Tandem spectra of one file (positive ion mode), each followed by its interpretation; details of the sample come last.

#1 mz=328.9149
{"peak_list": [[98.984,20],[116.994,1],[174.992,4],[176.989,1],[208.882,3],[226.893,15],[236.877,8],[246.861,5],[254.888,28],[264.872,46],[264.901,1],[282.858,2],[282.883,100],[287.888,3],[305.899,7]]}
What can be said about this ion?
Reads as inorganic or metal-containing ion. Estimated probability 0.80. Elutes at 1.0 min. Energy setting: 27.5.

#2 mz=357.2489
{"peak_list": [[60.081,1,"C3H10N+"],[70.065,1,"C4H8N+"],[72.081,9,"C4H10N+"],[84.081,3,"C5H10N+"],[101.107,1,"C5H13N2+"],[115.039,1,"C5H7O3+"],[124.075,2,"C7H10NO+"],[129.102,1,"C6H13N2O+"],[142.086,6,"C7H12NO2+"],[152.071,2,"C8H10NO2+"],[170.081,3,"C8H12NO3+"],[229.154,10,"C11H21N2O3+"],[242.149,2,"C11H20N3O3+"],[258.181,1,"C12H24N3O3+"],[270.181,1,"C13H24N3O3+"],[298.176,3,"C14H24N3O4+"],[357.249,100,"C17H33N4O4+ (precursor)"]]}
Best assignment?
Best ion formula, uncertain: C17H33N4O4+. The call may need more than this one scan. Estimated probability 0.83. Elutes at 1.8 min. Energy setting: 27.5.

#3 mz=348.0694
{"peak_list": [[97.028,5,"C5H5O2+"],[113.059,2],[136.062,100,"C5H6N5+"],[137.046,3],[348.068,3,"C10H15N5O7P+ (precursor)"]]}
Best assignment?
Tentatively adenosine 5'-monophosphate, Nc1ncnc2c1ncn2C1OC(COP(=O)(O)O)C(O)C1O or a related isomer (C10H14N5O7P, [M+H]+). Estimated probability 0.64. Elutes at 1.8 min. Energy setting: 27.5.
Possible structures for C10H14N5O7P [M+H]+ (probability): adenosine 5'-monophosphate, Nc1ncnc2c1ncn2C1OC(COP(=O)(O)O)C(O)C1O (0.41) | 2'-Adenylic acid, Nc1ncnc2c1ncn2C1OC(CO)C(O)C1OP(=O)(O)O (0.16) | 3'-AMP, Nc1ncnc2c1ncn2C1OC(CO)C(OP(=O)(O)O)C1O (0.03) | Alpha-adenosine monophosphate, Nc1ncnc2ncn(C3OC(COP(=O)(O)O)C(O)C3O)c12 (0.03) | something else (0.37)

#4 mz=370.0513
{"peak_list": [[58.065,17,"C3H8N+"],[70.065,7,"C4H8N+"],[84.081,84,"C5H10N+"],[85.084,10],[116.107,4],[119.010,43,"C5H4NaO2+"],[120.966,55],[128.107,3],[129.055,4],[136.061,11,"C5H6N5+"],[140.143,2],[144.102,7,"C7H14NO2+"],[147.065,6],[157.108,2],[158.043,100,"C5H5N5Na+"],[159.027,2],[213.122,3],[226.155,3],[234.997,18],[241.154,43],[242.158,20],[246.181,15],[250.094,21],[272.075,2],[324.192,3],[325.193,3],[352.187,3],[370.052,14,"C10H14N5NaO7P+ (precursor)"]]}
Which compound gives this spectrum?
Tentatively adenosine 5'-monophosphate, Nc1ncnc2c1ncn2C1OC(COP(=O)(O)O)C(O)C1O or a related isomer (C10H14N5O7P, [M+Na]+). Class: Purine nucleotides. Estimated probability 0.57. Elutes at 1.8 min. Energy setting: 27.5.
Possible structures for C10H14N5O7P [M+Na]+ (probability): adenosine 5'-monophosphate, Nc1ncnc2c1ncn2C1OC(COP(=O)(O)O)C(O)C1O (0.25) | 3'-AMP, Nc1ncnc2c1ncn2C1OC(CO)C(OP(=O)(O)O)C1O (0.04) | Alpha-adenosine monophosphate, Nc1ncnc2ncn(C3OC(COP(=O)(O)O)C(O)C3O)c12 (0.03) | something else (0.68)

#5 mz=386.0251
{"peak_list": [[85.029,13,"C4H5O2+"],[89.060,6,"C4H9O2+"],[97.029,4],[98.984,100],[109.028,29,"C6H5O2+"],[119.010,7],[120.966,8],[126.022,28],[127.039,41,"C6H7O3+"],[129.054,4],[132.077,6,"C4H10N3O2+"],[134.027,8],[134.985,25],[136.062,15,"C5H6N5+"],[145.049,8],[154.014,5],[174.017,45],[174.038,25],[175.001,6],[201.934,40],[207.005,16],[222.988,90],[225.016,6],[243.026,26],[250.093,27],[250.971,8,"C5H9KO7P+"],[288.048,5],[386.028,16,"C10H14KN5O7P+ (precursor)"]]}
Best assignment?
Best ion formula, uncertain: C10H14KN5O7P+. This ion alone may not settle the call. Estimated probability 0.78. Elutes at 2.1 min. Energy setting: 27.5.

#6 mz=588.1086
{"peak_list": [[97.028,14,"C5H5O2+"],[136.062,100,"C5H6N5+"],[201.933,5],[232.082,6],[348.070,14],[424.968,2],[428.036,23]]}
What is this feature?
[M+H]+ of C17H27N5O14P2; probably CCOC1OC(COP(=O)(O)OP(=O)(O)OCC2OC(n3cnc4c(N)ncnc43)C(O)C2O)C(O)C1O or a near isomer. Estimated probability 0.70. Elutes at 2.1 min. Energy setting: 27.5.
Possible structures for C17H27N5O14P2 [M+H]+ (probability): CCOC1OC(COP(=O)(O)OP(=O)(O)OCC2OC(n3cnc4c(N)ncnc43)C(O)C2O)C(O)C1O (0.70) | something else (0.30)

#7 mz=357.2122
{"peak_list": [[60.081,3,"C3H10N+"],[70.065,5,"C4H8N+"],[72.081,26,"C4H10N+"],[84.081,8,"C5H10N+"],[89.060,5,"C4H9O2+"],[101.107,2],[112.050,12,"C4H6N3O+"],[115.039,4,"C5H7O3+"],[124.075,7,"C7H10NO+"],[129.102,4,"C6H13N2O+"],[132.076,1],[142.086,23,"C7H12NO2+"],[152.070,8,"C8H10NO2+"],[168.090,1],[170.081,12,"C8H12NO3+"],[185.960,3],[187.107,3,"C8H15N2O3+"],[192.014,3],[201.933,8],[226.155,1],[229.154,42,"C11H21N2O3+"],[242.150,6,"C11H20N3O3+"],[298.139,6,"C13H20N3O5+"],[298.175,7,"C14H24N3O4+"],[340.186,8,"C16H26N3O5+"],[357.211,100,"C16H29N4O5+ (precursor)"]]}
Best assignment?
Best ion formula, uncertain: C16H29N4O5+. Estimated probability 0.65. The spectrum may be mixed. Elutes at 2.1 min. Energy setting: 27.5.

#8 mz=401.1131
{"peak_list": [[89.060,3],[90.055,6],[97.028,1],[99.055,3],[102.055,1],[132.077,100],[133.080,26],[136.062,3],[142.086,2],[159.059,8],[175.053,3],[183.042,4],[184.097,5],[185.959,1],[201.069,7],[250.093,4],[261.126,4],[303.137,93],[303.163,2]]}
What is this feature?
Ion formula C13H26N2O8PS+; adduct and structure open. This scan alone may not settle the call. Elutes at 2.1 min. Energy setting: 27.5.

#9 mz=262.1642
{"peak_list": [[60.081,27,"C3H10N+"],[85.028,100,"C4H5O2+"],[90.055,3],[101.023,4],[101.060,1],[103.039,7,"C4H7O3+"],[119.034,2],[132.077,65],[137.045,1],[144.102,6,"C7H14NO2+"],[145.049,19,"C6H9O4+"],[185.044,3],[185.080,3],[197.952,2],[203.055,11],[203.091,2],[215.962,2],[218.138,2],[220.968,2],[238.955,1],[262.164,61,"C12H24NO5+ (precursor)"]]}
Which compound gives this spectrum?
A weak lead: CAR 5:0;O, C12H23NO5, [M+H]+. Estimated probability 0.59. The spectrum may be mixed. Elutes at 2.1 min. Energy setting: 27.5.

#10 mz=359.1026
{"peak_list": [[88.022,4],[117.055,5,"C5H9O3+"],[132.047,2],[132.077,14],[142.086,3],[159.059,7,"C6H11N2OS+"],[175.053,4],[183.041,3],[184.096,6,"C9H14NO3+"],[212.851,3],[243.087,4],[243.116,7],[261.126,100,"C11H21N2O3S+"],[285.097,2],[359.101,11,"C11H24N2O7PS+ (precursor)"]]}
What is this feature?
[M+H]+ of C11H23N2O7PS; best candidate, uncertain: Phosphopantetheine, CC(C)(COP(=O)(O)O)C(O)C(=O)NCCC(=O)NCCS. Class: Organic phosphoric acids and derivatives. Estimated probability 0.51. Elutes at 2.1 min. Energy setting: 27.5.
Possible structures for C11H23N2O7PS [M+H]+ (probability): Phosphopantetheine, CC(C)(COP(=O)(O)O)C(O)C(=O)NCCC(=O)NCCS (0.51) | 4'-Phosphopantetheine, CC(C)(COO[PH](=O)O)C(O)C(=O)NCCC(=O)NCCS (0.13) | something else (0.36)

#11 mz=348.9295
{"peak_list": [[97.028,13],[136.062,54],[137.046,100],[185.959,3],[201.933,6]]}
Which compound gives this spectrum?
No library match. No confident formula. Low-mass fragments fit 137.046 C5H5N4O+, 136.062 C5H6N5+, 97.028 C5H5O2+. Commonly read as 136.062 (protonated adenine), though other structures fit. The spectrum may be mixed. Elutes at 2.1 min. Energy setting: 27.5.

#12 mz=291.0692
{"peak_list": [[70.065,1],[116.070,1],[159.027,100,"C5H4N4NaO+"],[291.069,5,"C10H12N4NaO5+ (precursor)"]]}
What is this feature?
[M+Na]+ of C10H12N4O5, probably Inosine, O=c1nc[nH]c2c1ncn2C1OC(CO)C(O)C1O. Estimated probability 0.74. Elutes at 2.1 min. Energy setting: 27.5.
Possible structures for C10H12N4O5 [M+Na]+ (probability): Inosine, O=c1nc[nH]c2c1ncn2C1OC(CO)C(O)C1O (0.74) | Allopurinol riboside, OCC1OC(n2ncc3c(O)ncnc32)C(O)C1O (0.04) | something else (0.22)

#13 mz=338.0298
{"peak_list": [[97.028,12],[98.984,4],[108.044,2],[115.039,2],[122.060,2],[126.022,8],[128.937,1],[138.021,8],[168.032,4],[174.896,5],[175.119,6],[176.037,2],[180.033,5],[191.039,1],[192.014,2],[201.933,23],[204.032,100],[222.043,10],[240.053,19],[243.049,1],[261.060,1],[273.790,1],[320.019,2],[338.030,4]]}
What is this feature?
C7H17NO10PS+; most likely C7H16NO10PS as [M+H]+. No structure assigned. Some main peaks are unassigned, so the spectrum may be mixed. Elutes at 2.1 min. Energy setting: 27.5.

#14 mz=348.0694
{"peak_list": [[97.028,4,"C5H5O2+"],[136.062,100,"C5H6N5+"],[137.046,2],[348.070,3,"C10H15N5O7P+ (precursor)"]]}
What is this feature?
[M+H]+ of C10H14N5O7P; best candidate, uncertain: adenosine 5'-monophosphate, Nc1ncnc2c1ncn2C1OC(COP(=O)(O)O)C(O)C1O. Estimated probability 0.58. Elutes at 2.2 min. Energy setting: 27.5.
Possible structures for C10H14N5O7P [M+H]+ (probability): adenosine 5'-monophosphate, Nc1ncnc2c1ncn2C1OC(COP(=O)(O)O)C(O)C1O (0.58) | 3'-AMP, Nc1ncnc2c1ncn2C1OC(CO)C(OP(=O)(O)O)C1O (0.03) | something else (0.39)

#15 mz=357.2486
{"peak_list": [[60.081,1,"C3H10N+"],[70.065,3,"C4H8N+"],[72.081,10,"C4H10N+"],[84.081,4,"C5H10N+"],[101.107,1],[112.050,7,"C4H6N3O+"],[115.039,2,"C5H7O3+"],[124.076,2,"C7H10NO+"],[129.102,1,"C6H13N2O+"],[133.049,1,"C5H9O4+"],[142.086,7,"C7H12NO2+"],[152.071,5,"C8H10NO2+"],[169.097,1],[170.081,5,"C8H12NO3+"],[185.959,1],[187.107,1],[193.983,1],[201.933,2],[229.154,16,"C11H21N2O3+"],[242.149,2,"C11H20N3O3+"],[298.139,3],[298.175,2,"C14H24N3O4+"],[340.186,4],[357.249,100,"C17H33N4O4+ (precursor)"]]}
What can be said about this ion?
Best ion formula, uncertain: C17H33N4O4+. The call may need more than this one scan. Estimated probability 0.78. Elutes at 2.2 min. Energy setting: 27.5.

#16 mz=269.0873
{"peak_list": [[133.049,1],[136.062,42],[137.046,100,"C5H5N4O+"],[137.066,33]]}
Annotation?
[M+H]+ of C10H12N4O5; best candidate, uncertain: Inosine, O=c1nc[nH]c2c1ncn2C1OC(CO)C(O)C1O. Estimated probability 0.68. The spectrum may be mixed. Elutes at 2.2 min. Energy setting: 27.5.
Possible structures for C10H12N4O5 [M+H]+ (probability): Inosine, O=c1nc[nH]c2c1ncn2C1OC(CO)C(O)C1O (0.68) | Allopurinol riboside, OCC1OC(n2ncc3c(O)ncnc32)C(O)C1O (0.12) | something else (0.20)

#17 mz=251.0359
{"peak_list": [[59.050,1],[108.011,2],[118.086,1],[126.022,100,"C2H8NO3S+"]]}
Best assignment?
Best ion formula, uncertain: C4H15N2O6S2+. Estimated probability 0.81. Elutes at 2.2 min. Energy setting: 27.5.

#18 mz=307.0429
{"peak_list": [[104.107,4],[132.077,1],[153.139,4],[162.021,1],[175.001,100,"C5H4KN4O+"],[175.119,9],[176.039,1],[176.122,1],[307.043,58,"C10H12KN4O5+ (precursor)"]]}
Identity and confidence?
[M+K]+ of C10H12N4O5, probably Inosine, O=c1nc[nH]c2c1ncn2C1OC(CO)C(O)C1O. This ion alone may not settle the call. Estimated probability 0.72. Elutes at 2.2 min. Energy setting: 27.5.

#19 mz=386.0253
{"peak_list": [[66.898,16],[70.053,15],[87.044,19,"C4H7O2+"],[89.060,23,"C4H9O2+"],[98.028,18],[98.984,96],[109.028,25,"C6H5O2+"],[126.022,32],[127.039,25],[129.055,24,"C6H9O3+"],[134.984,24],[174.017,40],[174.038,42],[201.933,32],[209.781,17],[222.987,100],[243.025,20],[250.092,32],[363.106,21]]}
Best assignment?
Best ion formula, uncertain: C10H14KN5O7P+. This ion alone may not settle the call. Estimated probability 0.87. Elutes at 2.2 min. Energy setting: 27.5.

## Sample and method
Instrument: Thermo Q Exactive Orbitrap
Method: positive mode
Run type: pooled QC
This injection: treatment: Control Diet; material: Heart; sample source: Heart
Study: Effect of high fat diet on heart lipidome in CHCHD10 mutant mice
